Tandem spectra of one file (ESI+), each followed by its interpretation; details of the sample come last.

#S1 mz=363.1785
93.0704	29	C7H9+
95.0507	31
99.0445	100	C5H7O2+
107.0859	37	C8H11+
109.0652	43	C7H9O+
123.0439	29	C7H7O2+
123.0807	32
125.0962	44
135.0804	26
165.0895	68	C8H14NaO2+ loss of C10H14O4
183.1016	33	C10H15O3+ loss of C8H13NaO3
225.1136	28
249.1137	60
251.1253	66	C12H20NaO4+ loss of C6H8O2
307.1564	38
335.1825	67	C17H28NaO5+ loss of CO
347.1833	35
349.1994	62
Call: Best ion formula, uncertain: C18H28NaO6+. Another ion of the same compound would help confirm this. Elutes at 195 s.

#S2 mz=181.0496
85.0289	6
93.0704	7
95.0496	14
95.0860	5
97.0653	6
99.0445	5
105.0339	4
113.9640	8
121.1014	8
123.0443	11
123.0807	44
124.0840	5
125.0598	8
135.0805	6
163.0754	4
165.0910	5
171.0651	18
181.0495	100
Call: Composition C9H9O4+; not identified further. Elutes at 195 s.

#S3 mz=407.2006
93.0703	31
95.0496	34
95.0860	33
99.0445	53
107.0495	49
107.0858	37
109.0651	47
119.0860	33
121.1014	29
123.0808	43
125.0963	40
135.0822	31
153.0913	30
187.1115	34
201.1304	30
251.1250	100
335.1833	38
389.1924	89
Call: By mass alone: 119.0860 C9H11+, 109.0651 C7H9O+, 107.0858 C8H11+, 107.0495 C7H7O+, 99.0445 C5H7O2+, 95.0860 C7H11+, 95.0496 C6H7O+, 93.0703 C7H9+. Candidate ion formulas, none certain: C17H31N2O9+ (score 0.28, explains 86%). Elutes at 195 s.

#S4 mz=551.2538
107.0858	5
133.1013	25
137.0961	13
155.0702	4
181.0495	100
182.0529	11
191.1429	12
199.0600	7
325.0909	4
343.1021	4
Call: By mass alone: 137.0961 C9H13O+. Elutes at 195 s.

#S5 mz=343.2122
83.0498	4	C5H7O+
85.0290	5	C4H5O2+
95.0496	6	C6H7O+
99.0445	8	C5H7O2+
107.0495	18	C7H7O+
107.0860	6	C8H11+
109.0652	5	C7H9O+
125.0963	6
131.0493	13	C9H7O+
133.0650	5	C9H9O+
137.0598	6	C8H9O2+
140.0468	7
155.0704	6	C8H11O3+ loss of C10H20O3
173.0960	5	C12H13O+ loss of C6H18O5
177.0912	5	C11H13O2+ loss of C7H18O4
181.0495	100	C9H9O4+ loss of C9H22O2
182.0529	12
187.1118	5	C13H15O+ loss of C5H16O5
Call: Ion C18H31O6+, likely [M+H]+ of C18H30O6; structure open. A better scan would help confirm this. Elutes at 196 s.

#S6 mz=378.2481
81.0341	21	C5H5O+
83.0497	15	C5H7O+
99.0445	13	C5H7O2+
101.0601	17	C5H9O2+
107.0495	100	C7H7O+
107.0871	14
121.0650	13	C8H9O+
133.0648	21	C9H9O+
145.0647	16	C10H9O+
147.0804	23	C10H11O+
157.0647	15	C11H9O+
173.0597	37	C11H9O2+
185.0599	14	C12H9O2+ loss of C6H27NO5
187.1116	30	C13H15O+ loss of C5H21NO6
203.0701	31	C12H11O3+ loss of C6H25NO4
319.1703	13
349.1795	29
361.1867	45
Call: Ion C18H36NO7+, likely [M+NH4]+ of C18H32O7; structure open. A better scan would help confirm this. Elutes at 197 s.

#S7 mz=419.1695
107.0495	9	C7H7O+
145.0648	8	C10H9O+
159.0805	7	C11H11O+
167.0702	54	C9H11O3+
168.0735	7
173.0597	23	C11H9O2+
205.0858	32	C12H13O3+
217.0858	29	C13H13O3+
247.0965	12	C14H15O4+ loss of C8H12O4
269.0805	7	C16H13O4+ loss of C6H14O4
291.1010	7	C19H15O3+ loss of C3H12O5
315.0859	66	C17H15O6+ loss of C5H12O2
316.0896	16
330.1095	100	C18H18O6+•
331.1132	28
343.1172	9	C19H19O6+ loss of C3H8O2
351.1222	9	C21H19O5+ loss of CH8O3
383.1485	15	C22H23O6+ loss of 2 H2O
Call: Likely syringaresinol, COc1cc(C2OCC3C(c4cc(OC)c(O)c(OC)c4)OCC23)cc(OC)c1O or a close isomer (C22H26O8, [M+H]+). Elutes at 198 s.
Candidates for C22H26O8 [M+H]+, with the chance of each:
syringaresinol, COc1cc(C2OCC3C(c4cc(OC)c(O)c(OC)c4)OCC23)cc(OC)c1O: 0.34
other: 0.66

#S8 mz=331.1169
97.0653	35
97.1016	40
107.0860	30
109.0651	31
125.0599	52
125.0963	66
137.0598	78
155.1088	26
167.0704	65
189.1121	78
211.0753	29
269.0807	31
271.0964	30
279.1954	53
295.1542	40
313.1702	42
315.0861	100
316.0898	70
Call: Neutral losses: C2H4O2 to 271.0964. Candidate ion formulas, none certain: C18H19O6+ (score 0.67, explains 75%). If right, neutral C18H18O6, [M+H]+. Under C18H19O6+: fragment formulas: 315.0861 C17H15O6+, 271.0964 C16H15O4+, 269.0807 C16H13O4+, 211.0753 C14H11O2+, 167.0704 C9H11O3+, 137.0598 C8H9O2+, 125.0599 C7H9O2+, 109.0651 C7H9O+, 107.0860 C8H11+, 97.1016 C7H13+, 97.0653 C6H9O+. Elutes at 200 s.

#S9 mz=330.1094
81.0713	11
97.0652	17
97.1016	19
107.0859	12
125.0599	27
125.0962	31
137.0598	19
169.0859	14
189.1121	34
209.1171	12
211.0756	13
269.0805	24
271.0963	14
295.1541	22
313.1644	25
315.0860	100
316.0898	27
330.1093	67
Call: By mass alone: 125.0599 C7H9O2+, 107.0859 C8H11+, 97.1016 C7H13+, 97.0652 C6H9O+. Candidate ion formulas, none certain: C14H21NO6P+ (score 0.44, explains 80%). Elutes at 200 s.

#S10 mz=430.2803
81.0705	27	C6H9+
93.0705	30	C7H9+
95.0496	39	C6H7O+
95.0861	28	C7H11+
99.0445	100	C5H7O2+
107.0859	34	C8H11+
109.0651	70	C7H9O+
123.0808	60
125.0963	52
127.0771	30
135.0806	29
137.0962	31	C9H13O+
153.0930	28
165.0910	62	C10H13O2+
183.1015	59	C10H15O3+
227.1273	42	C12H19O4+
349.2007	56	C20H29O5+ loss of C2H11NO2
367.2119	29	C20H31O6+ loss of C2H9NO
Call: Composition C22H40NO7+; not identified further. A better scan would help confirm this. Elutes at 201 s.

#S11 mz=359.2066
83.0861	78	C6H11+
93.0704	48	C7H9+
97.0653	55	C6H9O+
97.1017	55	C7H13+
99.0445	87	C5H7O2+
107.0859	60	C8H11+
109.0652	53	C7H9O+
111.0820	60
123.0806	56
125.0598	51	C7H9O2+
125.0962	93
135.0805	48
143.0703	86	C7H11O3+
167.0703	92	C9H11O3+ loss of C9H20O4
181.0497	100	C9H9O4+ loss of C9H22O3
209.1173	78	C12H17O3+ loss of C6H14O4
245.1423	49
295.1901	66	C17H27O4+ loss of CH2O2 + H2O
Call: Best ion formula, uncertain: C18H31O7+. Another ion of the same compound would help confirm this. Elutes at 202 s.

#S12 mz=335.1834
81.0705	3	C6H9+
85.0654	4	C5H9O+
93.0704	3	C7H9+
95.0496	3	C6H7O+
95.0860	4	C7H11+
99.0446	5	C5H7O2+
107.0494	3	C7H7O+
107.0871	5
109.0652	5	C7H9O+
111.0807	3	C7H11O+
123.0806	5
125.0963	7
133.1013	3
135.0808	4
149.0962	3
151.1118	3	C10H15O+ loss of C7H13NaO4
317.2167	3
335.1828	100	C17H28NaO5+ precursor
Call: Best ion formula, uncertain: C17H28NaO5+. A better scan would help confirm this. Elutes at 202 s.

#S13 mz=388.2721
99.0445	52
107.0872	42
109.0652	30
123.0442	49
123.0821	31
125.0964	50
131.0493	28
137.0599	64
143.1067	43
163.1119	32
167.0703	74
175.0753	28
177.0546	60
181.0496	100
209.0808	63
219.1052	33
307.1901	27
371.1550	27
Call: By mass alone: 163.1119 C11H15O+, 143.1067 C8H15O2+, 123.0442 C7H7O2+, 109.0652 C7H9O+, 99.0445 C5H7O2+. Elutes at 202 s.

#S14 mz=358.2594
83.0861	42	C6H11+
95.0496	25	C6H7O+
95.0859	25	C7H11+
97.0653	29	C6H9O+
97.1017	42	C7H13+
99.0445	49	C5H7O2+
101.0602	25	C5H9O2+
107.0859	35	C8H11+
109.0652	26	C7H9O+
111.0821	40
123.0807	26
125.0599	34	C7H9O2+
125.0979	65
143.0703	54	C7H11O3+
181.0497	41	C9H9O4+ loss of C10H27NO
209.1172	100
245.1423	52
295.1904	98	C17H27O4+ loss of C2H9NO
Call: Best ion formula, uncertain: C19H36NO5+. A better scan would help confirm this. Elutes at 202 s.

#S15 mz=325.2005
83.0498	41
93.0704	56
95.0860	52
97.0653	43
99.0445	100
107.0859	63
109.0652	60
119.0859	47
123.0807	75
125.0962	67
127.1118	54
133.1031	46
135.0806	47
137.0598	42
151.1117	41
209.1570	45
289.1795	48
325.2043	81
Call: Neutral losses: 2 H2O to 289.1795. Candidate ion formulas, none certain: C18H29O5+ (score 0.75, explains 86%). Under C18H29O5+: assigned ions: 289.1795 C18H25O3+, 151.1117 C10H15O+, 137.0598 C8H9O2+, 127.1118 C8H15O+, 119.0859 C9H11+, 109.0652 C7H9O+, 107.0859 C8H11+, 99.0445 C5H7O2+, 97.0653 C6H9O+, 95.0860 C7H11+, 93.0704 C7H9+, 83.0498 C5H7O+. Elutes at 203 s.

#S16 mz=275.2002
93.0704	26	C7H9+ loss of C11H18O2
95.0860	42	C7H11+ loss of C11H16O2
99.0445	25	C5H7O2+ loss of C13H20
105.0715	24
107.0859	30	C8H11+ loss of C10H16O2
109.0651	25	C7H9O+ loss of C11H18O
109.1016	28	C8H13+ loss of C10H14O2
119.0858	31	C9H11+ loss of C9H16O2
121.1014	43
123.0807	22
133.1013	28
145.1012	22	C11H13+ loss of C7H14O2
147.1168	26	C11H15+ loss of C7H12O2
151.0391	70
159.1170	24	C12H15+ loss of C6H12O2
176.0468	100
189.1276	79	C13H17O+ loss of C5H10O
247.1327	29
Call: Composition C18H27O2+; not identified further. Elutes at 203 s.

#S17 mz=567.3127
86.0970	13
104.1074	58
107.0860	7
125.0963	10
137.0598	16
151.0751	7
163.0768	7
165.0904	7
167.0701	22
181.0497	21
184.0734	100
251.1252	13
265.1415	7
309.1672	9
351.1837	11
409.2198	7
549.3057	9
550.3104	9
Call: By mass alone: 107.0860 C8H11+, 104.1074 C5H14NO+, 86.0970 C5H12N+. Possible markers: 104.1074 (choline). Elutes at 204 s.

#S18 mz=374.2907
99.0445	17	C5H7O2+
107.0858	24	C8H11+
123.0806	16
125.0962	24
127.1118	25	C8H15O+
155.1066	27	C9H15O2+
169.1223	15	C10H17O2+
175.1482	22	C13H19+ loss of C7H21NO5
189.1273	17	C13H17O+ loss of C7H23NO4
193.1587	50	C13H21O+ loss of C7H19NO4
211.1692	85	C13H23O2+ loss of C7H17NO3
212.1726	16
275.2004	26	C18H27O2+ loss of C2H13NO3
293.2108	71	C18H29O3+ loss of C2H11NO2
294.2145	16
311.2214	100	C18H31O4+ loss of C2H9NO
312.2249	24
374.2901	21	C20H40NO5+ precursor
Call: Best ion formula, uncertain: C20H40NO5+. A better scan would help confirm this. Elutes at 205 s.

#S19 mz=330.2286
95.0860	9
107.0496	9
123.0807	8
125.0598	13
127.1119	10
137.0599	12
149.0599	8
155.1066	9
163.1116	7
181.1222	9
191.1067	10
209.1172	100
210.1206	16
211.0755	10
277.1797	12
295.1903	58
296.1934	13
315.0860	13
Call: Ion C17H32NO5+, likely [M+NH4]+ of C17H28O5; structure open. Some main peaks are unassigned, so the spectrum may be mixed. Elutes at 207 s.

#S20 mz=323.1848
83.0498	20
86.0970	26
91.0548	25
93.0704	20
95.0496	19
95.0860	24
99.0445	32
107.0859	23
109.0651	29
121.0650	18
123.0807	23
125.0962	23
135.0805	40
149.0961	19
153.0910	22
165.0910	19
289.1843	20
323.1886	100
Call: By mass alone: 121.0650 C8H9O+, 109.0651 C7H9O+, 107.0859 C8H11+, 99.0445 C5H7O2+, 95.0860 C7H11+, 95.0496 C6H7O+, 93.0704 C7H9+, 91.0548 C7H7+, 86.0970 C5H12N+, 83.0498 C5H7O+. Possible markers: 91.0548 (benzyl or tropylium), 86.0970 (leucine or isoleucine immonium). Elutes at 208 s.

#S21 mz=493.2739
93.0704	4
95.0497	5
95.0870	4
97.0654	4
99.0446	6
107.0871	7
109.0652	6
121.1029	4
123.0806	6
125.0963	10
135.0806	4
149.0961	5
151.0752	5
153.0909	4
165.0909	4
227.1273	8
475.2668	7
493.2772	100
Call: By mass alone: 109.0652 C7H9O+, 99.0446 C5H7O2+, 97.0654 C6H9O+, 95.0497 C6H7O+, 93.0704 C7H9+. Candidate ion formulas, none certain: C22H41N2O10+ (score 0.26, explains 85%). Elutes at 208 s.

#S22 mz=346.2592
93.0714	16
99.0444	23	C5H7O2+
107.0871	21
123.0807	26
125.0963	100
127.1119	35	C8H15O+
141.0928	20
151.1118	16	C10H15O+ loss of C8H21NO4
155.1088	44
169.1223	17	C10H17O2+ loss of C8H19NO3
189.1302	18
193.1588	18
211.1690	18	C13H23O2+ loss of C5H13NO3
275.2004	35	C18H27O2+ loss of H9NO3
293.2109	67	C18H29O3+ loss of 2 H2O + NH3
294.2146	16
311.2211	95	C18H31O4+ loss of H2O + NH3
312.2244	24
Call: Ion C18H36NO5+, likely [M+NH4]+ of C18H32O5; structure open. Elutes at 208 s.

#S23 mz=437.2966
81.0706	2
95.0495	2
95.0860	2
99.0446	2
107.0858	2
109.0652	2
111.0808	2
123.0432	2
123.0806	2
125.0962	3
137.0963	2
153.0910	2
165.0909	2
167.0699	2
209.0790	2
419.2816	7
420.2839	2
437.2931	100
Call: By mass alone: 137.0963 C9H13O+, 111.0808 C7H11O+, 109.0652 C7H9O+, 107.0858 C8H11+, 99.0446 C5H7O2+, 95.0860 C7H11+, 95.0495 C6H7O+, 81.0706 C6H9+. Elutes at 209 s.

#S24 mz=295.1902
93.0704	12	C7H9+
95.0860	19	C7H11+
99.0455	12
107.0858	12	C8H11+ loss of C9H16O4
109.0651	13	C7H9O+ loss of C10H18O3
121.1014	16
123.0806	14
125.0599	28	C7H9O2+ loss of C10H18O2
125.0962	12
127.1119	22	C8H15O+ loss of C9H12O3
133.0648	13	C9H9O+ loss of C8H18O3
163.1117	15	C11H15O+ loss of C6H12O3
181.1223	12	C11H17O2+ loss of C6H10O2
191.1066	20	C12H15O2+ loss of C5H12O2
209.1171	100	C12H17O3+ loss of C5H10O
210.1205	15
277.1845	15
295.1934	19	C17H27O4+ precursor
Call: Ion C17H27O4+, likely [M+H]+ of C17H26O4; structure open. Elutes at 210 s.

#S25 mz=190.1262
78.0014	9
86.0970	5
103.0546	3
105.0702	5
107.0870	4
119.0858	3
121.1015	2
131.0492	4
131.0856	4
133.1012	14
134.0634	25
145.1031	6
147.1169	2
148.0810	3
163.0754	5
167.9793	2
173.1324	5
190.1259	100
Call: Best ion formula, uncertain: C9H20NOS+. Elutes at 211 s.

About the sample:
Listed for the study as a whole: Homo sapiens, environmental samples
MS platform: Orbitrap (Q-Exactive)
Preparation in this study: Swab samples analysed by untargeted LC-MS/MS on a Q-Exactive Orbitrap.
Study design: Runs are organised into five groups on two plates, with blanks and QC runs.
Material: swab
